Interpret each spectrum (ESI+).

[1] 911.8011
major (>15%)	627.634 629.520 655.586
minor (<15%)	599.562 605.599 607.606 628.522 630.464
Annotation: Ion formula C57H108NaO6+; adduct and structure open. A better scan would help confirm this. Elutes at 1755 s.

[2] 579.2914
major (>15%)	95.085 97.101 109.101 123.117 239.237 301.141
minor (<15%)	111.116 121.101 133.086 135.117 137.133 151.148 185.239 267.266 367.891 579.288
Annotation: Tentative composition C32H44NaO8+. Elutes at 1811 s.
Fragment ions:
- 95.085 C7H11+
- 97.101 C7H13+
- 109.101 C8H13+
- 111.116 C8H15+
- 121.101 C9H13+
- 123.117 C9H15+
- 135.117 C10H15+
- 137.133 C10H17+
- 151.148 C11H19+
- 239.237 C16H31O+
- 301.141 C16H22NaO4+
- 579.288 precursor

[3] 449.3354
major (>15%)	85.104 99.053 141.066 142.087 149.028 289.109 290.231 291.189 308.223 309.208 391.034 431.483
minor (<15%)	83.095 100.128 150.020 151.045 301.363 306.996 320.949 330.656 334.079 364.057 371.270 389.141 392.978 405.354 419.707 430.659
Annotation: Tentative composition C26H45N2O4+. A better scan would help confirm this. Elutes at 1767 s.

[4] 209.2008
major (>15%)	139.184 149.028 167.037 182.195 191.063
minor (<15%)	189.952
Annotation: Tentative composition C13H25N2+. May be an in-source fragment. Much of the strong signal is not assigned to this ion. Elutes at 1884 s.

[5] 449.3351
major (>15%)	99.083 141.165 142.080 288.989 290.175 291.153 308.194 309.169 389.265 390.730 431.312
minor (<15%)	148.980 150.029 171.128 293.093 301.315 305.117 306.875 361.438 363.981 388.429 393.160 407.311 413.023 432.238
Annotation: Tentative composition C26H45N2O4+. A better scan would help confirm this. Elutes at 1795 s.

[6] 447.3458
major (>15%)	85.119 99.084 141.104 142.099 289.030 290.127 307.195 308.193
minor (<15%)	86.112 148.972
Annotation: Tentative composition C28H47O4+. A better scan would help confirm this. Much of the strong signal is not assigned to this ion. Elutes at 1877 s.

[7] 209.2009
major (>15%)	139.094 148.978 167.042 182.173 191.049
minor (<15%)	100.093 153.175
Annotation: Reads as siloxane background ion. A better scan would help confirm this. Elutes at 1832 s.

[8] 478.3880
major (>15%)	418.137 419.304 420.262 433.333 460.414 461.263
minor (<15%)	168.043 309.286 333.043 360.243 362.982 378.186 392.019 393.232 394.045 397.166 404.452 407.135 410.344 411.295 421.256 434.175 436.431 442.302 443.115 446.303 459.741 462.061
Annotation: Tentative composition C29H52NO4+. Much of the strong signal is not assigned to this ion. Elutes at 1860 s.

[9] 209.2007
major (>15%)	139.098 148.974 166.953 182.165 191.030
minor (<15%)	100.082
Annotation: Ion formula C13H25N2+; adduct and structure open. A better scan would help confirm this. Much of the strong signal is not assigned to this ion. Elutes at 1781 s.

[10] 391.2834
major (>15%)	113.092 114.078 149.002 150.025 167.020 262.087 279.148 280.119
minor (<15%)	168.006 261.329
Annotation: Tentative composition C24H39O4+. A better scan would help confirm this. Much of the strong signal is not assigned to this ion. Elutes at 1885 s.

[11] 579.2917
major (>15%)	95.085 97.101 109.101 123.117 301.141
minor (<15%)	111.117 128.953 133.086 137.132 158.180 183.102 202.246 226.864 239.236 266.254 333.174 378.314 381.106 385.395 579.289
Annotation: Tentative composition C32H44NaO8+. Elutes at 1864 s.
Fragment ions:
- 95.085 C7H11+
- 97.101 C7H13+
- 109.101 C8H13+
- 111.117 C8H15+
- 123.117 C9H15+
- 137.132 C10H17+
- 183.102 C10H15O3+
- 239.236 C16H31O+
- 301.141 C16H22NaO4+
- 579.289 precursor

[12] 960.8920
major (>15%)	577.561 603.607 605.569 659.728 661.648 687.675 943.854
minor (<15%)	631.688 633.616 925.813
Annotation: Ion formula C61H118NO6+; adduct and structure open. A better scan would help confirm this. Elutes at 1798 s.
Fragment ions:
- 603.607 C41H79O2+
- 633.616 C42H81O3+
- 661.648 C44H85O3+

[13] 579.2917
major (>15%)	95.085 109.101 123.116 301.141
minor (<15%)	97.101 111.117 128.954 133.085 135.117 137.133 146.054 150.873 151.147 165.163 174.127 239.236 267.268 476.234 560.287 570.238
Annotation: Tentative composition C32H44NaO8+. Elutes at 1838 s.
Fragment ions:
- 95.085 C7H11+
- 97.101 C7H13+
- 109.101 C8H13+
- 111.117 C8H15+
- 123.116 C9H15+
- 135.117 C10H15+
- 137.133 C10H17+
- 151.147 C11H19+
- 165.163 C12H21+
- 239.236 C16H31O+
- 267.268 C18H35O+
- 301.141 C16H22NaO4+

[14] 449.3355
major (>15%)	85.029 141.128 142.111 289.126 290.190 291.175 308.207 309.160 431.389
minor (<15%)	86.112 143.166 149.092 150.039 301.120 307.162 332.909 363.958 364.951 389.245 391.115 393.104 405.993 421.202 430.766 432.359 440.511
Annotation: Tentative composition C26H45N2O4+. A better scan would help confirm this. Elutes at 1849 s.

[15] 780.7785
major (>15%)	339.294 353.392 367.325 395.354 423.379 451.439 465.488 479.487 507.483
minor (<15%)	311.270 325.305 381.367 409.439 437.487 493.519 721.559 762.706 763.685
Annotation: Tentative composition C50H102NO4+. Elutes at 1785 s.

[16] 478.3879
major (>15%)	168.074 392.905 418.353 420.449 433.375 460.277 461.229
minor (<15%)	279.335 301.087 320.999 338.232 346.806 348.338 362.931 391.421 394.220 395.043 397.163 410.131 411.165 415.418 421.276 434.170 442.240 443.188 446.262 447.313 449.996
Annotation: Tentative composition C29H52NO4+. A better scan would help confirm this. Much of the strong signal is not assigned to this ion. Elutes at 1886 s.

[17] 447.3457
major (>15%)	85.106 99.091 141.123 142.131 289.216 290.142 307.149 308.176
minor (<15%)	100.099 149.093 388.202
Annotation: Tentative composition C28H47O4+. Much of the strong signal is not assigned to this ion. Elutes at 1850 s.

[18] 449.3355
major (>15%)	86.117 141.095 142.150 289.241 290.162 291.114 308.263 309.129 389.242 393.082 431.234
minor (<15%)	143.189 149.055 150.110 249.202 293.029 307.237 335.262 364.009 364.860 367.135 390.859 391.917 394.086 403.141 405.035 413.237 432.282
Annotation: Tentative composition C26H45N2O4+. A better scan would help confirm this. Much of the strong signal is not assigned to this ion. Elutes at 1901 s.

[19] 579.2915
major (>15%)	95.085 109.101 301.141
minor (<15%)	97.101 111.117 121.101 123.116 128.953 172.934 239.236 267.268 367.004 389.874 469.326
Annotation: Tentative composition C32H44NaO8+. Elutes at 1903 s.
Fragment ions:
- 95.085 C7H11+
- 97.101 C7H13+
- 109.101 C8H13+
- 111.117 C8H15+
- 121.101 C9H13+
- 123.116 C9H15+
- 239.236 C16H31O+
- 267.268 C18H35O+
- 301.141 C16H22NaO4+

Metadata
Sample origin: Homo sapiens
This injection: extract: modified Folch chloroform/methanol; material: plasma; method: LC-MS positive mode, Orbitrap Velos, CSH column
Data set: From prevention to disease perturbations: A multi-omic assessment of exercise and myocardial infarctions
